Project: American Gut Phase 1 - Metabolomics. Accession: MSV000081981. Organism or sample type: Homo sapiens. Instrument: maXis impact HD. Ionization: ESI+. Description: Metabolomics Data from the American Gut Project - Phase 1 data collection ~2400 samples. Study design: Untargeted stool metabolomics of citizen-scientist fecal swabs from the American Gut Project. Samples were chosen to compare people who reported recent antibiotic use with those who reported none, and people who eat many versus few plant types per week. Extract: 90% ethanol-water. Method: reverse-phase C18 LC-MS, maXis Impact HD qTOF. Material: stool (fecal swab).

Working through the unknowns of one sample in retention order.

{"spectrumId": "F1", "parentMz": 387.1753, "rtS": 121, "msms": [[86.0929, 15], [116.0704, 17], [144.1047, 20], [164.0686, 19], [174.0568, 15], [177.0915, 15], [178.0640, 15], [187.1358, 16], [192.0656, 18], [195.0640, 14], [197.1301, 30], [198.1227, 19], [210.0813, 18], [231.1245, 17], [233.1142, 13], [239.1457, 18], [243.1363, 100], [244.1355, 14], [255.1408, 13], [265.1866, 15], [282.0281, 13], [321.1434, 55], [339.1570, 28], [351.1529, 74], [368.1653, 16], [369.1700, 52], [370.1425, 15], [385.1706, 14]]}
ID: Losses from the precursor: 2 H2O to 351.1529. Fragments with one fitting formula: 116.0704 C5H10NO2+.

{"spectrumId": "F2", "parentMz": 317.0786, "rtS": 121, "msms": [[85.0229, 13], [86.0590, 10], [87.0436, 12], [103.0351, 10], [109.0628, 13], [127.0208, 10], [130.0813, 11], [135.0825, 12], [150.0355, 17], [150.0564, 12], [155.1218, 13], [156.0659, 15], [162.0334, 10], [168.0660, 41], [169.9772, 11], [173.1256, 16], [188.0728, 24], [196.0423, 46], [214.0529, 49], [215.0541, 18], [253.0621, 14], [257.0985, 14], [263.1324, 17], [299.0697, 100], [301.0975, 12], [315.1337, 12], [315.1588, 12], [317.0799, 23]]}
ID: Ranked ion formulas (unconfirmed): C12H17N2O6S+ 0.11. Losses from the precursor: CH2O2 + H2O to 253.0621. Fragments with one fitting formula: 87.0436 C4H7O2+, 86.0590 C4H8NO+.

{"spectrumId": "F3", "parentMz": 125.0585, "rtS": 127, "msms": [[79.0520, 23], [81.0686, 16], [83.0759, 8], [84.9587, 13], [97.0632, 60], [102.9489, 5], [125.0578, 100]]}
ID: Losses from the precursor: CO to 97.0632, CO2 to 81.0686, CH2O2 to 79.0520.

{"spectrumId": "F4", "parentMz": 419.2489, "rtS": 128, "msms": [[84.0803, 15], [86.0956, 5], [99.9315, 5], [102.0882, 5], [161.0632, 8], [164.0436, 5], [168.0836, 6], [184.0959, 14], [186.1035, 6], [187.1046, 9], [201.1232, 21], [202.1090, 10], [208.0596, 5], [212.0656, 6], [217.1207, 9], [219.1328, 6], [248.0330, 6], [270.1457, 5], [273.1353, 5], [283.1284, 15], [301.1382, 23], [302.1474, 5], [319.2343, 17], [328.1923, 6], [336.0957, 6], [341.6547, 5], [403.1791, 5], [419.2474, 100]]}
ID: Ion formula probably C18H35N4O7+.
Fragment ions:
419.2474: C18H35N4O7+ precursor
302.1474: C16H20N3O3+ (loss of C2H15NO4)
301.1382: C13H21N2O6+ (loss of C5H14N2O)
273.1353: C16H19NO3+•
219.1328: C9H19N2O4+
217.1207: C14H17O2+
212.0656: C8H10N3O4+
208.0596: C10H10NO4+
202.1090: C12H14N2O+•
201.1232: C9H17N2O3+
186.1035: C13H14O+•
184.0959: C9H14NO3+
164.0436: C7H6N3O2+
86.0956: C5H12N+
84.0803: C5H10N+
Chance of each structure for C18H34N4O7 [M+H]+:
bisucaberin B, NCCCCCN(O)C(=O)CCC(=O)NCCCCCN(O)C(=O)CCC(=O)O: 0.38
not listed: 0.62

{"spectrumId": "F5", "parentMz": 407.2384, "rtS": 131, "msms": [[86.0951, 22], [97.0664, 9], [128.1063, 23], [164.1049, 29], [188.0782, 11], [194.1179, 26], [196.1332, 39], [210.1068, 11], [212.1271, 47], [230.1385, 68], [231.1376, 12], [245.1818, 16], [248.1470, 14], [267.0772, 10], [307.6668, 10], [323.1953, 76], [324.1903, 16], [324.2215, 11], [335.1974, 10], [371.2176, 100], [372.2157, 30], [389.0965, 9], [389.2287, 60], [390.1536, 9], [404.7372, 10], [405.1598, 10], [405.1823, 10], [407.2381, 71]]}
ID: Ion formula probably C18H35N2O8+.
Fragment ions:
407.2381: C18H35N2O8+ precursor
371.2176: C18H31N2O6+ (loss of 2 H2O)
323.1953: C17H27N2O4+ (loss of CH8O4)
248.1470: C11H22NO5+ (loss of C7H13NO3)
231.1376: C15H19O2+ (loss of C3H16N2O6)
230.1385: C11H20NO4+ (loss of C7H15NO4)
212.1271: C11H18NO3+ (loss of C7H17NO5)
196.1332: C11H18NO2+
164.1049: C10H14NO+
128.1063: C7H14NO+
86.0951: C5H12N+

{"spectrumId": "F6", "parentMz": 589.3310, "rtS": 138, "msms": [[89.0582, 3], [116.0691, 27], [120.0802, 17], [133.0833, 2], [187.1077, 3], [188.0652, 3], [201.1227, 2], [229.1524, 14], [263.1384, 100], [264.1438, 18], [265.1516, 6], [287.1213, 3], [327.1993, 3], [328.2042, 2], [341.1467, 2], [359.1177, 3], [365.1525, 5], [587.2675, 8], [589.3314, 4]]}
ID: Fragments with one fitting formula: 120.0802 C8H10N+, 116.0691 C5H10NO2+. Commonly read as 120.0802 (phenylalanine immonium), though other structures fit.

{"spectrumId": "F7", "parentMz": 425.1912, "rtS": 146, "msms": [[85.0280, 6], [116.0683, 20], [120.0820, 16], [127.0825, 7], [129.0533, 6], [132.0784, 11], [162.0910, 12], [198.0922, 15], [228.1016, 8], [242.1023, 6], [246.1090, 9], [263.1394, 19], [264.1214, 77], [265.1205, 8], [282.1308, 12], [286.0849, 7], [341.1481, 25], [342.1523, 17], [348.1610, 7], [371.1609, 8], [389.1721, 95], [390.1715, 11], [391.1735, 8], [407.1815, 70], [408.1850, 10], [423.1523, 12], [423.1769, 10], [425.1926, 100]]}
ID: Losses from the precursor: C6H10O5 to 263.1394. Fragments with one fitting formula: 85.0280 C4H5O2+.

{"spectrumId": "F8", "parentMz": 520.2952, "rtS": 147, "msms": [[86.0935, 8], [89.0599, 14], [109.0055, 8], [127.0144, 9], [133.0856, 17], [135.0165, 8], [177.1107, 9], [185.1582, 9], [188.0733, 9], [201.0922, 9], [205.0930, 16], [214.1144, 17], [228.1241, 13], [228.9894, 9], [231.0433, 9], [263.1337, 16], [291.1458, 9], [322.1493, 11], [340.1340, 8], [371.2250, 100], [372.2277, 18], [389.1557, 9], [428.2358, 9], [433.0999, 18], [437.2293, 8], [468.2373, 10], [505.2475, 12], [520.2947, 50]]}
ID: Ion formula probably C21H46NO13+. This spectrum alone may not be enough to confirm it.
Fragment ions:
520.2947: C21H46NO13+ precursor
468.2373: C20H38NO11+ (loss of CH8O2)
371.2250: C16H35O9+ (loss of C5H11NO4)
177.1107: C8H17O4+
133.0856: C6H13O3+
89.0599: C4H9O2+

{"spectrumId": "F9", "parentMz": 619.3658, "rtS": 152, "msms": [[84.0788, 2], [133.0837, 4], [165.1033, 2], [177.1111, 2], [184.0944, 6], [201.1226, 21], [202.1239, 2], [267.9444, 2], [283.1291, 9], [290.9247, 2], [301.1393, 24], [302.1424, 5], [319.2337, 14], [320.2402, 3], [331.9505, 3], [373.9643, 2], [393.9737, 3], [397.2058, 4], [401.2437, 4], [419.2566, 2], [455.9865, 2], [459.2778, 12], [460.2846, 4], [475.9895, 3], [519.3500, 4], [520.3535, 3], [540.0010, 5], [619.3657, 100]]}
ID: [M+H]+ of C27H50N6O10; probably Desferrioxamine G1, NCCCCCN(O)C(=O)CCC(O)=NCCCCCN(O)C(=O)CCC(O)=NCCCCCN(O)C(=O)CCC(=O)O or a near isomer. Likely class: Fatty Acyls. This scan alone may not settle the call.
Fragment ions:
619.3657: C27H51N6O10+ precursor
520.3535: C25H50N3O8+ (loss of C2HN3O2)
519.3500: C23H47N6O7+ (loss of C4H4O3)
459.2778: C21H39N4O7+ (loss of C6H12N2O3)
419.2566: C17H35N6O6+
401.2437: C16H37N2O9+
201.1226: C9H17N2O3+
Chance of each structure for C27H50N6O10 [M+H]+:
Desferrioxamine G1, NCCCCCN(O)C(=O)CCC(O)=NCCCCCN(O)C(=O)CCC(O)=NCCCCCN(O)C(=O)CCC(=O)O: 0.43
not listed: 0.57

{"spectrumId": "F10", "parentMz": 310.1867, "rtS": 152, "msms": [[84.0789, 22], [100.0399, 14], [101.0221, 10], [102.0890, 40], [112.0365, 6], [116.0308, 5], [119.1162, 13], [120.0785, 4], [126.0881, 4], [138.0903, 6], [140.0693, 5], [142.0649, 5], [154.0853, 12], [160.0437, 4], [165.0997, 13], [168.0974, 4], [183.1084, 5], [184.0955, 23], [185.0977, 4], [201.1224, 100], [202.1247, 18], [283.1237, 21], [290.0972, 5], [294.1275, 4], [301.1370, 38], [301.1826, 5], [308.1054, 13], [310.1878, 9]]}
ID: Fragments with one fitting formula: 142.0649 C10H8N+, 119.1162 C5H15N2O+, 101.0221 C4H5O3+.

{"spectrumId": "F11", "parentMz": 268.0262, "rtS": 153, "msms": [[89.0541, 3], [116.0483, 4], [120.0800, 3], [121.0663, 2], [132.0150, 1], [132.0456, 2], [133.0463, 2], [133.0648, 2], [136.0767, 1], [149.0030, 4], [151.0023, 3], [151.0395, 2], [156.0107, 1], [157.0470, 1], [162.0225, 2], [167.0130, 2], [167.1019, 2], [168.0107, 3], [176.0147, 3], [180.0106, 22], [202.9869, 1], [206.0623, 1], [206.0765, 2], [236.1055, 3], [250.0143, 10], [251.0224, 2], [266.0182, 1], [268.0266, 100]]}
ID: Ion C11H10NO5S+, likely [M+H]+ of C11H9NO5S; structure open. This scan alone may not settle the call.
Fragment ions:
268.0266: C11H10NO5S+ precursor
250.0143: C11H8NO4S+ (loss of H2O)
180.0106: C8H6NO2S+ (loss of C3H4O3)
176.0147: C9H6NOS+ (loss of C2H4O4)
168.0107: C7H6NO2S+ (loss of C4H4O3)
156.0107: C6H6NO2S+ (loss of C5H4O3)
133.0648: C9H9O+ (loss of C2HNO4S)
120.0800: C8H10N+ (loss of C3O5S)
116.0483: C8H6N+ (loss of C3H4O5S)

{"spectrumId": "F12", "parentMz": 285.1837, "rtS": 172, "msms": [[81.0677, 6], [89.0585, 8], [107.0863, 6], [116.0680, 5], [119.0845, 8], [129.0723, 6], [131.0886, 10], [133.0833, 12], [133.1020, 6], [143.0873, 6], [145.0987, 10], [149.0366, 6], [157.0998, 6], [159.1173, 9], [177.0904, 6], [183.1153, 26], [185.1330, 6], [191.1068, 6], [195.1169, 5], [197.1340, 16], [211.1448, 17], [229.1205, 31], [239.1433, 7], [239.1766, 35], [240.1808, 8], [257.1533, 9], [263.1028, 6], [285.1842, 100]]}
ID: Ion formula C19H25O2+; adduct and structure open. This scan alone may not settle the call.

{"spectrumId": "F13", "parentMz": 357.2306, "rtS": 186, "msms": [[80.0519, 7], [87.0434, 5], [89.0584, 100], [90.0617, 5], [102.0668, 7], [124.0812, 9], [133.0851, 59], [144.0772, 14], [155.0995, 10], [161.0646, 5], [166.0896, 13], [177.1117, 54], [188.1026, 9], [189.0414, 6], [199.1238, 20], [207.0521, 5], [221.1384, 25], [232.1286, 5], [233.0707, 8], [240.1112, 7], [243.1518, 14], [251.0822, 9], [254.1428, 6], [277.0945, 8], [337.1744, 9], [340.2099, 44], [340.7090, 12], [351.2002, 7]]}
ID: Fragments with one fitting formula: 89.0584 C4H9O2+, 87.0434 C4H7O2+. Commonly read as 89.0584 (polyethylene glycol unit), though other structures fit.

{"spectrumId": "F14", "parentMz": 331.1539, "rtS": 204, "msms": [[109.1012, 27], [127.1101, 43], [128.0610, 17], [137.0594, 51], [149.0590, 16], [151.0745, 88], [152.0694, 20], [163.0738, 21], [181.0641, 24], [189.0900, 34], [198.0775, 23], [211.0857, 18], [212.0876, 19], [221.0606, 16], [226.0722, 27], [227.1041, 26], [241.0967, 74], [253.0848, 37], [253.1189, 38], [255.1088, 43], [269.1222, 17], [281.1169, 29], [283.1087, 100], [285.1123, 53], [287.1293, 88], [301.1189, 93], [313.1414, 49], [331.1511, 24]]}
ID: Ion C19H23O5+, likely [M+H]+ of C19H22O5; structure open.

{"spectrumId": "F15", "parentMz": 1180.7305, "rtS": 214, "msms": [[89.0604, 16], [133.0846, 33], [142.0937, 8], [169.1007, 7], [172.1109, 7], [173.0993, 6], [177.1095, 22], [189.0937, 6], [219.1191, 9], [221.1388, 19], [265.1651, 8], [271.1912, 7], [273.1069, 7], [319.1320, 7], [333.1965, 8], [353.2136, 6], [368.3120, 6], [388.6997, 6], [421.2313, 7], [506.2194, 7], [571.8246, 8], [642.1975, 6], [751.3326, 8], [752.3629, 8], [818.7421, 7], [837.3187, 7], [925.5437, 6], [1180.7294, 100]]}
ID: Fragments with one fitting formula: 172.1109 C12H14N+, 169.1007 C13H13+.

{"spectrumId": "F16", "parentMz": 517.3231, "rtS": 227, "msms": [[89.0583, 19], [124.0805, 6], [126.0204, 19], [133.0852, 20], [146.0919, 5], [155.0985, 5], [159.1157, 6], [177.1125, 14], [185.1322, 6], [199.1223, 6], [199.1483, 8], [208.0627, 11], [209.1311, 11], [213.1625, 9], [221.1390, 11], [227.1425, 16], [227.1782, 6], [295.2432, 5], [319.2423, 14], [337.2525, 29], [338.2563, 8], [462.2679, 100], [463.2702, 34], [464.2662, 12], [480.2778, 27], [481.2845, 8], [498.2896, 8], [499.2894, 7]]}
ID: Fragments with one fitting formula: 159.1157 C12H15+, 89.0583 C4H9O2+. Commonly read as 89.0583 (polyethylene glycol unit), though other structures fit.

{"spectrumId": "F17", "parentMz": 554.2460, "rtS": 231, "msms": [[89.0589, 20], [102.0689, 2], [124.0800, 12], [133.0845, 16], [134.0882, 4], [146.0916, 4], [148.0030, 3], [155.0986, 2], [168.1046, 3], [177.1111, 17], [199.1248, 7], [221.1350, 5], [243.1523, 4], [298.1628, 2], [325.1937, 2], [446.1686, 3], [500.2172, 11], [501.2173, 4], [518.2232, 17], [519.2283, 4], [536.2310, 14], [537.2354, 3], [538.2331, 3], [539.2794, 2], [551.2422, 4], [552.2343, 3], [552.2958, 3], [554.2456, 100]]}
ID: Losses from the precursor: H2O to 536.2310, 2 H2O to 518.2232. Fragments with one fitting formula: 89.0589 C4H9O2+. Commonly read as 89.0589 (polyethylene glycol unit), though other structures fit.

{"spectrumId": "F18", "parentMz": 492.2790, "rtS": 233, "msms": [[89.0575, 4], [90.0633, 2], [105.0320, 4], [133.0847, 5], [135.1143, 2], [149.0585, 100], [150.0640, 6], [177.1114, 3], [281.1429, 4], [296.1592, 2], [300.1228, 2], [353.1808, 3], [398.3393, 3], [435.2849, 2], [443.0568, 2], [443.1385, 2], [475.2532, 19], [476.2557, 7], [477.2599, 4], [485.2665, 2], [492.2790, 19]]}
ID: Ion formula probably C21H43NNaO10+. Another ion of the same compound would help confirm this.
Fragment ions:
492.2790: C21H43NNaO10+ precursor
149.0585: C9H9O2+
133.0847: C6H13O3+
105.0320: C7H5O+

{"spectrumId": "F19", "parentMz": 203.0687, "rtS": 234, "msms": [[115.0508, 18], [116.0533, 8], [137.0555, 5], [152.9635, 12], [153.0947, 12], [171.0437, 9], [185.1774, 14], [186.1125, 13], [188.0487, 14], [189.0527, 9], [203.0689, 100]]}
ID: Ion formula C12H11O3+; adduct and structure open. This scan alone may not settle the call.
